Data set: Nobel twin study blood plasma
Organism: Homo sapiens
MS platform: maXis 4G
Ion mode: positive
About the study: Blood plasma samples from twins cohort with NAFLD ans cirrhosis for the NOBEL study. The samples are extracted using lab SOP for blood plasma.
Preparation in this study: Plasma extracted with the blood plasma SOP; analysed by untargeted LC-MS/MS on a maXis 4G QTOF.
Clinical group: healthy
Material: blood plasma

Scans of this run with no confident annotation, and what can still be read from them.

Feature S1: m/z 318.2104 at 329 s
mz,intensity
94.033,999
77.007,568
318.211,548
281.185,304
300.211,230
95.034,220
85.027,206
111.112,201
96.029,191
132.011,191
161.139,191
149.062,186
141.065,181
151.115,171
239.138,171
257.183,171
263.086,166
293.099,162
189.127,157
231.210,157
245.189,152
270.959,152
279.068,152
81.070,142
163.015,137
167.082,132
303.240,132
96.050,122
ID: Fragments with one fitting formula: 161.139 C6H17N4O+.

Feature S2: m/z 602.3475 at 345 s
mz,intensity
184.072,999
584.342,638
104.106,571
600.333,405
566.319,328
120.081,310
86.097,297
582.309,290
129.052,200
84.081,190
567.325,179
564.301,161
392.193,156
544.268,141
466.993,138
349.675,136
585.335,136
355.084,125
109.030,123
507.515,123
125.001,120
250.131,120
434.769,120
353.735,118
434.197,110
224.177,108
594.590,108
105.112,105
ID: Best ion formula, uncertain: C30H53NO9P+. A better scan would help confirm this.

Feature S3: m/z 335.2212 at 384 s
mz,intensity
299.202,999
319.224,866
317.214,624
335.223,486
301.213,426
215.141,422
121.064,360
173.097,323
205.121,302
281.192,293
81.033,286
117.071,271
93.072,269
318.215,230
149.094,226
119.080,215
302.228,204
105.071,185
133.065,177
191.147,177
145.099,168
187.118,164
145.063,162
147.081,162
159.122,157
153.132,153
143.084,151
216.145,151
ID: Best ion formula, uncertain: C20H31O4+.

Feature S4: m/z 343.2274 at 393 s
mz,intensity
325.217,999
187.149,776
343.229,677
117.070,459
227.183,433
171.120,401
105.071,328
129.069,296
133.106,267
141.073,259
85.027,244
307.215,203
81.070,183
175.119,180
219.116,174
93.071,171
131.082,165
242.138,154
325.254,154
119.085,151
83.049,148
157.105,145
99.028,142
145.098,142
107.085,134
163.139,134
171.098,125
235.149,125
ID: Precursor loses H2O to 325.217. Fragments with one fitting formula: 129.069 C10H9+, 119.085 C9H11+, 117.070 C9H9+, 83.049 C5H7O+, 81.070 C6H9+.

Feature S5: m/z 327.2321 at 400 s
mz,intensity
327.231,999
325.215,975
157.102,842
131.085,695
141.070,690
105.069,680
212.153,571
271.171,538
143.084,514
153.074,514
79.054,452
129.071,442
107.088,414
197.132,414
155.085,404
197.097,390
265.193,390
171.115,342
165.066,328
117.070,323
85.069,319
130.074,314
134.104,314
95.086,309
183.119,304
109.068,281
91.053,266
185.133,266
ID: The ion is C22H31O2+.

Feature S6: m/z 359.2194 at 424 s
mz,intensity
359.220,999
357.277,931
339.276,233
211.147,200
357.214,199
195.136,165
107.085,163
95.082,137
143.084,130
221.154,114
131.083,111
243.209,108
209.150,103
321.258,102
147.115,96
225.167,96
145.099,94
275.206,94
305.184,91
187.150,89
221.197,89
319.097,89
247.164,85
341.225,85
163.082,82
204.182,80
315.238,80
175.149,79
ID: Best ion formula, uncertain: C20H32NaO4+.

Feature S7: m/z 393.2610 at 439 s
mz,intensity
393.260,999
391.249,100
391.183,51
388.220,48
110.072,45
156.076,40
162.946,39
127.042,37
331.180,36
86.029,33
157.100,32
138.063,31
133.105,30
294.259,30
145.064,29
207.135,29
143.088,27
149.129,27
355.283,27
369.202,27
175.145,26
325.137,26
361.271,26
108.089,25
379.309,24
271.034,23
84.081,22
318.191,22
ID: Fragments with one fitting formula: 149.129 C6H17N2O2+, 145.064 C10H9O+, 110.072 C5H8N3+. Possible markers: 110.072 (histidine immonium).

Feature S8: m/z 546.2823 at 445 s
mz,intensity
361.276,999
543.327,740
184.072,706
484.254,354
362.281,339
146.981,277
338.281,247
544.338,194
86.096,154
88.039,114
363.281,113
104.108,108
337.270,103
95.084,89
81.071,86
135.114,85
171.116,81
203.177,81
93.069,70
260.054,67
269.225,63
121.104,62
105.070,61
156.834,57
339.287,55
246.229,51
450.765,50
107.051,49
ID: Best ion formula, uncertain: C26H45NO9P+.

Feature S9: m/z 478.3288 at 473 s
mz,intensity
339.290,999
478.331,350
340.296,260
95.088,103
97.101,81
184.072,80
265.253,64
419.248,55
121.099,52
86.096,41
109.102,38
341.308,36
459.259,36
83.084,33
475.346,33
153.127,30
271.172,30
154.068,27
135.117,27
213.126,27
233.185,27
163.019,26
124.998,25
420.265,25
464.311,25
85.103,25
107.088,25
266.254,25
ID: Best ion formula, uncertain: C24H49NO6P+. A better scan would help confirm this.

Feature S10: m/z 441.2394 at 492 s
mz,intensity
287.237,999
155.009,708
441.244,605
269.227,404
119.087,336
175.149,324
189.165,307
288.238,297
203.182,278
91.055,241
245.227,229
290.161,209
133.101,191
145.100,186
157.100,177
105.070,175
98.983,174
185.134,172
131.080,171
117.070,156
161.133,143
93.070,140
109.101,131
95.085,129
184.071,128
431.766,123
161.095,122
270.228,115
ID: Fragments with one fitting formula: 133.101 C10H13+, 117.070 C9H9+, 109.101 C8H13+, 105.070 C8H9+, 93.070 C7H9+.

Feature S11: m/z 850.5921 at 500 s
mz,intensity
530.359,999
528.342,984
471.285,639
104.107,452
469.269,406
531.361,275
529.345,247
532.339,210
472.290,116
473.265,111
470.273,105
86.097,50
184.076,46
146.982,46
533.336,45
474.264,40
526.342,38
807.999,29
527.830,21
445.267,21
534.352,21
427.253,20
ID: Tentatively the lipid PC 38:3;O (C46H86NO9P, [M+Na]+). Another ion of the same compound would help confirm this.
Peak assignments: 533.336: C29H51NaO5P+; 528.342: C26H52NNaO6P+; 471.285: C23H45NaO6P+; 469.269: C23H43NaO6P+; 146.982: C2H5NaO4P+; 104.107: C5H14NO+; 86.097: C5H12N+

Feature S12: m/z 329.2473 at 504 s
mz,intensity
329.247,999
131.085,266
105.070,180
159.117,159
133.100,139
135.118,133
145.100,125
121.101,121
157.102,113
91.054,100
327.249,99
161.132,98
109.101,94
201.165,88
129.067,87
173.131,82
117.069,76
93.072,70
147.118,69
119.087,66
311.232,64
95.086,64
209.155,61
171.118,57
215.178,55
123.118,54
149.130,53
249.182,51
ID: The ion is C22H33O2+.

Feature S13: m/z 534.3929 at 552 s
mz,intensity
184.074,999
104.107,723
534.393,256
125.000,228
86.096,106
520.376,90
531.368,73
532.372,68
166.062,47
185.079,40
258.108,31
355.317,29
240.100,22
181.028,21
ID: Likely formula C28H56NO6P ([M+H]+, ion C28H57NO6P+). Likely class: Glycerophospholipids.
Peak assignments: 534.393: C28H57NO6P+ (precursor); 520.376: C27H55NO6P+ loss of CH2; 166.062: C5H13NO3P+; 125.000: C2H6O4P+; 104.107: C5H14NO+; 86.096: C5H12N+

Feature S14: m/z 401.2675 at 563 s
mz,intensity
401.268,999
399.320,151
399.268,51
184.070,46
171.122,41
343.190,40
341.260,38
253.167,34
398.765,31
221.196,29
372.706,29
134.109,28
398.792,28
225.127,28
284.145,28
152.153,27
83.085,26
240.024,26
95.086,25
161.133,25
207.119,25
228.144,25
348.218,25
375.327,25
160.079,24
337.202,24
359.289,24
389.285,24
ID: Fragments with one fitting formula: 95.086 C7H11+, 83.085 C6H11+.

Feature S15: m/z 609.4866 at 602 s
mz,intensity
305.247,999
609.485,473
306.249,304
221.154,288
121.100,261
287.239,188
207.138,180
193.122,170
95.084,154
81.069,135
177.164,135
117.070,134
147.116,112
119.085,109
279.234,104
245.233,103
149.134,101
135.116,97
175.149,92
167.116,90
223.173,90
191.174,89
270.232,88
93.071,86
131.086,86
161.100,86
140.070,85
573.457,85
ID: The ion is C40H65O4+. A better scan would help confirm this.
Peak assignments: 609.485: C40H65O4+ (precursor); 305.247: C20H33O2+; 221.154: C14H21O2+; 207.138: C13H19O2+; 193.122: C12H17O2+; 177.164: C13H21+; 175.149: C13H19+; 147.116: C11H15+; 135.116: C10H15+; 131.086: C10H11+; 121.100: C9H13+; 119.085: C9H11+; 117.070: C9H9+; 93.071: C7H9+; 81.069: C6H9+

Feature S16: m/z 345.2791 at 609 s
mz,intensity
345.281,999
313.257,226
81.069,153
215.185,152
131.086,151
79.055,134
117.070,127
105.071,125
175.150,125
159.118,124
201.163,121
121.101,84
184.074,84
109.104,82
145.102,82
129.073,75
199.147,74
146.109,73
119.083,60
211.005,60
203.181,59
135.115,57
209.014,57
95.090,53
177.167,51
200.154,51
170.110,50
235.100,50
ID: Fragments with one fitting formula: 131.086 C10H11+, 121.101 C9H13+, 117.070 C9H9+, 81.069 C6H9+.

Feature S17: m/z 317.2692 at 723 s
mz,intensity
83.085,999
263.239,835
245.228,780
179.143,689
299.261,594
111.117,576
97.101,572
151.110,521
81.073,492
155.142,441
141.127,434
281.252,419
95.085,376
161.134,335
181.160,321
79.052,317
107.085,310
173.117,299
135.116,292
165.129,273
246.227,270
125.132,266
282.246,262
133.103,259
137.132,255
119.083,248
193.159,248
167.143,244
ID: The ion is C18H37O4+.

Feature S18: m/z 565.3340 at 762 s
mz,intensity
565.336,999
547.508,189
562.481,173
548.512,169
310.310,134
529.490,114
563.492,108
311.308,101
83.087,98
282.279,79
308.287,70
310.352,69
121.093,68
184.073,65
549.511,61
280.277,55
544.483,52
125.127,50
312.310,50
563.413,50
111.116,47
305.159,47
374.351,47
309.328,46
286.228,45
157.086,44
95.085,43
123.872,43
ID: Fragments with one fitting formula: 157.086 C8H13O3+.

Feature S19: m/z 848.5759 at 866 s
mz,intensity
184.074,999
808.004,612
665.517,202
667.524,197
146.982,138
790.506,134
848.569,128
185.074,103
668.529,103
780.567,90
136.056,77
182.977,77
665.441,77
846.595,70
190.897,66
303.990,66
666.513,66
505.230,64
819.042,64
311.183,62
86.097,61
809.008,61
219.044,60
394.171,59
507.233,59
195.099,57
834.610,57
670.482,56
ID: Best ion formula, uncertain: C46H84NNaO9P+. Another ion of the same compound would help confirm this.
